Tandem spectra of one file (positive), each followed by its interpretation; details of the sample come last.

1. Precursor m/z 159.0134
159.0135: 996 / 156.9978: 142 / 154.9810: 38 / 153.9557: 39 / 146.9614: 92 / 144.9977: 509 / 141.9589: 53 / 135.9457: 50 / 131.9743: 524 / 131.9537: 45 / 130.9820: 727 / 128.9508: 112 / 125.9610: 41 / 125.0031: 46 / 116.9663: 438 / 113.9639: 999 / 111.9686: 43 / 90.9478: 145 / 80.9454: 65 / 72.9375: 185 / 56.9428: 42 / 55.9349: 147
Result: Reads as inorganic or metal-containing ion. tR 0.3 min.

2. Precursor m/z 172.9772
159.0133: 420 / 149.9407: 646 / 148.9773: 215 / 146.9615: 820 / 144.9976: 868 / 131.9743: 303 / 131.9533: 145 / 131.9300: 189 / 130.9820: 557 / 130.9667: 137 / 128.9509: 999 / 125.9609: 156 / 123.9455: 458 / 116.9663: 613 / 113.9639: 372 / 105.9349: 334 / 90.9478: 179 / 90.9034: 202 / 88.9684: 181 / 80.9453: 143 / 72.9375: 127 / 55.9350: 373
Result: Reads as inorganic or metal-containing ion. tR 0.3 min.

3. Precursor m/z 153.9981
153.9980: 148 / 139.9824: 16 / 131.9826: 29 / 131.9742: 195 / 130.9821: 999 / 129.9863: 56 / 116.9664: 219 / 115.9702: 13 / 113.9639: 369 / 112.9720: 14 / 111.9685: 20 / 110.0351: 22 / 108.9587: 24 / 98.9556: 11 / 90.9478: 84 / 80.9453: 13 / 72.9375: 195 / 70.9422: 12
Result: Reads as inorganic or metal-containing ion. tR 0.4 min.

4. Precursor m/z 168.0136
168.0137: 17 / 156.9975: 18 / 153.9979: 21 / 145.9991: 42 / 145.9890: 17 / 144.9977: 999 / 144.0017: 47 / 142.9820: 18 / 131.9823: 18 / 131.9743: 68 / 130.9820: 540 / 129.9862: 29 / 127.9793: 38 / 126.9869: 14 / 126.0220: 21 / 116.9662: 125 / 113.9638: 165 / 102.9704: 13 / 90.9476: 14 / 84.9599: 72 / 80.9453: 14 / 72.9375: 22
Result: Reads as inorganic or metal-containing ion. tR 0.3 min.

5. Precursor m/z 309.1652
309.1660: 316 (precursor) / 291.1563: 226 (C12H23N2O6+ loss of H2O) / 273.1447: 253 (C12H21N2O5+ loss of 2 H2O) / 233.0594: 100 / 225.1240: 589 (C11H17N2O3+ loss of CH8O4) / 179.0487: 523 / 162.0223: 615 / 144.0116: 95 / 130.0865: 445 (C6H12NO2+) / 130.0501: 296 (C5H8NO3+) / 129.1021: 77 (C6H13N2O+) / 128.0709: 702 (C6H10NO2+) / 116.0166: 266 / 115.9993: 55 / 110.0600: 64 (C6H8NO+) / 84.0809: 999 (C5H10N+) / 84.0446: 430 (C4H6NO+) / 82.0654: 58 (C5H8N+) / 81.0339: 59 (C5H5O+) / 76.0218: 929 / 70.0654: 73 (C4H8N+) / 58.9954: 69
Result: [M+H]+ of C12H24N2O7; a weak lead is fructosyl-lysine, NC(CCCCNCC(=O)C(O)C(O)C(O)CO)C(=O)O or something close to it. tR 0.2 min.
Candidates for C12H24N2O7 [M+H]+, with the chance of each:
  fructosyl-lysine, NC(CCCCNCC(=O)C(O)C(O)C(O)CO)C(=O)O (48%)
  NCCCCC(NCC(=O)C(O)C(O)C(O)CO)C(=O)O (4%)
  something else (48%)

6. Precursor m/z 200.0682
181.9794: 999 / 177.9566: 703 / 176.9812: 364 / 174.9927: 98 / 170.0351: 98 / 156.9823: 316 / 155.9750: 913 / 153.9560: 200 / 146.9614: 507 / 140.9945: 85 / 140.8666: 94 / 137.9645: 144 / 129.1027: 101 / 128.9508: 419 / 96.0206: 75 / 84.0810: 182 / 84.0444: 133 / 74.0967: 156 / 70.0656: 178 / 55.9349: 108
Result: Ion formula C7H15KNO3+; adduct and structure open. Another ion of the same compound would help confirm this. Some main peaks are unassigned, so the spectrum may be mixed. tR 0.2 min.

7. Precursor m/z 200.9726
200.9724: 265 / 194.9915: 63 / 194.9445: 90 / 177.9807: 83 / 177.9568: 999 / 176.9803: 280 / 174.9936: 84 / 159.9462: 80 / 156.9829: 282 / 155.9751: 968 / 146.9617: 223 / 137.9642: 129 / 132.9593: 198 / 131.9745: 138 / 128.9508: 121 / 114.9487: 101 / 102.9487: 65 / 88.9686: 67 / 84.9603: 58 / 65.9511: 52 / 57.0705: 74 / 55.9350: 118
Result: Reads as inorganic or metal-containing ion. tR 0.8 min.

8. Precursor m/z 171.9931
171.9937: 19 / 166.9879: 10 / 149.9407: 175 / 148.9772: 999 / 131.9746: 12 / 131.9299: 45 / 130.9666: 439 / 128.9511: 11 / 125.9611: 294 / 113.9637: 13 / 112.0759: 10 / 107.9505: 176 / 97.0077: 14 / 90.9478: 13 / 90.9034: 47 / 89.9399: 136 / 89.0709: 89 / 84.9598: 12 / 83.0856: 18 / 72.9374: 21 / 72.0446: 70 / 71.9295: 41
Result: Reads as inorganic or metal-containing ion. tR 1.1 min.

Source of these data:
Instrument: Q Exactive
Sample metadata: method: reverse phase C18, positive ESI, Q Exactive; run type: blank
Study: ABX 3D Mouse Plates 1-16
Keywords: 3DMouse
